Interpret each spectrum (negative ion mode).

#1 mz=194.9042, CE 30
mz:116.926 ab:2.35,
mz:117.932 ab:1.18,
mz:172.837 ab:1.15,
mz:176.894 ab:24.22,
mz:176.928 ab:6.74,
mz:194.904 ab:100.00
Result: Reads as inorganic or metal-containing ion. Estimated probability 0.80. RT 2 s.

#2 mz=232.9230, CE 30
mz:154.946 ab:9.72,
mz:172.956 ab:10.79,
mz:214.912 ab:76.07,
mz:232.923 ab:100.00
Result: Reads as inorganic or metal-containing ion. Estimated probability 0.80. RT 4 s.

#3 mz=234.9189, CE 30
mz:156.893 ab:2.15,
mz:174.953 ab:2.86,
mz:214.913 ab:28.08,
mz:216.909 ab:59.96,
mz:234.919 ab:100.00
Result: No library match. Formula: undetermined. Mass differences fit H2O to 216.909, HF to 214.913. RT 6 s.

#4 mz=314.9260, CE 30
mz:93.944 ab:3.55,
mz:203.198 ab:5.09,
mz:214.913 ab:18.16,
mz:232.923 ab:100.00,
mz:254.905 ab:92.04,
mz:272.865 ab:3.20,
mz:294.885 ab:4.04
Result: Reads as inorganic or metal-containing ion. Estimated probability 0.80. RT 7 s.

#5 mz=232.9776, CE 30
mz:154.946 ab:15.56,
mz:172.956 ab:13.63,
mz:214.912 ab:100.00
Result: Reads as inorganic or metal-containing ion. Estimated probability 0.80. The spectrum may be mixed. RT 8 s.

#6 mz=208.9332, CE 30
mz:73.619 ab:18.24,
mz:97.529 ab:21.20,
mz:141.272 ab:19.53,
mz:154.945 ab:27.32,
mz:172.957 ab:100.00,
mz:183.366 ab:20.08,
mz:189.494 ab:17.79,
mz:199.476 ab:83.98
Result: Composition C7H4Cl3O-; not identified further. A better scan would help confirm this. Much of the strong signal is not assigned to this ion. RT 8 s.

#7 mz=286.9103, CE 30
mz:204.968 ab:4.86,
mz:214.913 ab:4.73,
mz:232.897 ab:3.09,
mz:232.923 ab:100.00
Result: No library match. Ranked ion formulas (unconfirmed): C10H5BrClO3- (48% of fragment height). RT 8 s.

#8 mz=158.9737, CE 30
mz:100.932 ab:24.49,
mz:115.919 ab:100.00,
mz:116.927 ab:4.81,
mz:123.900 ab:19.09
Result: Reads as inorganic or metal-containing ion. Estimated probability 0.80. RT 9 s.

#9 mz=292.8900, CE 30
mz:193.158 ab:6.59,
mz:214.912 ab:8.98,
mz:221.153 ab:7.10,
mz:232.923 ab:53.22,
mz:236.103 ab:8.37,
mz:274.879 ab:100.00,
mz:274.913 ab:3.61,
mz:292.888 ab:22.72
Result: Reads as inorganic or metal-containing ion. Estimated probability 0.80. RT 11 s.

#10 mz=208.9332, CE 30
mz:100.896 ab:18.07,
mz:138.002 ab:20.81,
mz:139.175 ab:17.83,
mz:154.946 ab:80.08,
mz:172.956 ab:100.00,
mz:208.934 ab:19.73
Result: Composition C7H4Cl3O-; not identified further. A better scan would help confirm this. RT 13 s.

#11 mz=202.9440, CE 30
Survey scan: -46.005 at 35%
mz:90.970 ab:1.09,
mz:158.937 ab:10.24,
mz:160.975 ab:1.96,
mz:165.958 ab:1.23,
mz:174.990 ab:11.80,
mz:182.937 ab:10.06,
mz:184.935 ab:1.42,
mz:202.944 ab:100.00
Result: Reads as inorganic or metal-containing ion. Estimated probability 0.80. RT 15 s.

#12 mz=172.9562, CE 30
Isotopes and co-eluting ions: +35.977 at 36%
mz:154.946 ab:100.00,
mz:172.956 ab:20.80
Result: Best ion formula, uncertain: C7H3Cl2O-. Possibly formed in the source. Estimated probability 0.88. RT 17 s.

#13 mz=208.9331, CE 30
mz:154.946 ab:32.59,
mz:172.956 ab:100.00 C7H3Cl2O- loss of HCl
Result: C7H4Cl3O-; most likely C7H5Cl3O as [M-H]-. No structure assigned. A better scan would help confirm this. Estimated probability 0.83. RT 18 s.

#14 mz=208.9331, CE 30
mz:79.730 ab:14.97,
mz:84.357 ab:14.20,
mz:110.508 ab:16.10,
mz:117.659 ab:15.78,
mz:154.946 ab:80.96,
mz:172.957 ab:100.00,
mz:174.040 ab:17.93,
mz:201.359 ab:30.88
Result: Best ion formula, uncertain: C7H4Cl3O-. A better scan would help confirm this. RT 20 s.

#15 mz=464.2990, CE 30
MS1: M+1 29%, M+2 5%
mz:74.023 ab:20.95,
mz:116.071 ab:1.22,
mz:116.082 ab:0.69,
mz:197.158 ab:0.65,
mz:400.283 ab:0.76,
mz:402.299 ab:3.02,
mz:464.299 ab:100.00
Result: Composition C26H42NO6-; not identified further. RT 23 s.

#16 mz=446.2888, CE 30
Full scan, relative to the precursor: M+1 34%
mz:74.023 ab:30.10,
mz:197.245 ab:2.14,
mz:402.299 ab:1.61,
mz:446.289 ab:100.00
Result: C26H40NO5-; most likely C26H41NO5 as [M-H]-. No structure assigned. RT 24 s.

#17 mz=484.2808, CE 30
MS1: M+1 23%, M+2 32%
mz:74.023 ab:12.59,
mz:304.219 ab:7.73,
mz:448.304 ab:100.00 C26H42NO5- loss of HCl
Result: [M+Cl]- of C26H43NO5; probably Glycoursodeoxycholic acid, CC(CCC(=O)NCC(=O)O)C1CCC2C3C(O)CC4CC(O)CCC4(C)C3CCC12C or a near isomer. Estimated probability 0.76. RT 24 s.
Possible structures for C26H43NO5 [M+Cl]- (probability): 0.26 Glycoursodeoxycholic acid, CC(CCC(=O)NCC(=O)O)C1CCC2C3C(O)CC4CC(O)CCC4(C)C3CCC12C; 0.09 Glycohyodeoxycholic acid, CC(CCC(=O)NCC(=O)O)C1CCC2C3CC(O)C4CC(O)CCC4(C)C3CCC12C; 0.09 glycodeoxycholic acid, CC(CCC(=O)NCC(=O)O)C1CCC2C3CCC4CC(O)CCC4(C)C3CC(O)C12C; 0.56 none of these

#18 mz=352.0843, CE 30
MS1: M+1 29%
mz:125.006 ab:3.83,
mz:248.120 ab:3.97,
mz:272.128 ab:100.00 C16H18NO3- loss of SO3,
mz:304.189 ab:6.29,
mz:304.228 ab:15.21,
mz:323.997 ab:3.85,
mz:352.084 ab:50.34 precursor
Result: C16H18NO6S-; most likely C16H19NO6S as [M-H]-. No structure assigned. A better scan would help confirm this. Estimated probability 0.89. RT 24 s.

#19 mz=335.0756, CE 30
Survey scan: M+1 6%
mz:89.022 ab:3.46,
mz:135.043 ab:24.98,
mz:161.023 ab:100.00 C9H5O3-,
mz:173.044 ab:18.49 C7H9O5-,
mz:179.033 ab:15.97 C9H7O4-,
mz:203.111 ab:4.19,
mz:335.075 ab:71.68 precursor
Result: Best ion formula, uncertain: C16H15O8-. Another ion of the same compound would help confirm this. Estimated probability 0.68. RT 26 s.

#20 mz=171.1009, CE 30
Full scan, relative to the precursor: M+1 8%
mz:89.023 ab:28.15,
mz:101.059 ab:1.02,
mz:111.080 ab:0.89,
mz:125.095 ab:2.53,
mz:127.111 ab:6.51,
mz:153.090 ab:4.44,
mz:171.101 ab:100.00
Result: Best ion formula, uncertain: C9H15O3-. RT 26 s.

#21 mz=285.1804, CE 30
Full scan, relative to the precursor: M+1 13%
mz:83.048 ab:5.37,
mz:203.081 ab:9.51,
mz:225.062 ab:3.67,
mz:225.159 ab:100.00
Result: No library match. Ranked ion formulas (unconfirmed): C14H25N2O4- (45% of fragment height). Mass differences fit C2H4O2 to 225.159. RT 27 s.

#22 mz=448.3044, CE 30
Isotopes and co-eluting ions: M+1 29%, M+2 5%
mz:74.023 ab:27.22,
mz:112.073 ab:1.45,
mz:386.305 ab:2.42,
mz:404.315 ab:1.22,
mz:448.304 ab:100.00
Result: Composition C26H42NO5-; not identified further. A better scan would help confirm this. RT 27 s.

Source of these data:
Organism or sample type: Homo sapiens
MS platform: Thermo Q Exactive Plus Orbitrap
Sample: time: time point 3; material: jejunum lumen supernatant; method: CSH, negative mode; factor: Time point 3
Data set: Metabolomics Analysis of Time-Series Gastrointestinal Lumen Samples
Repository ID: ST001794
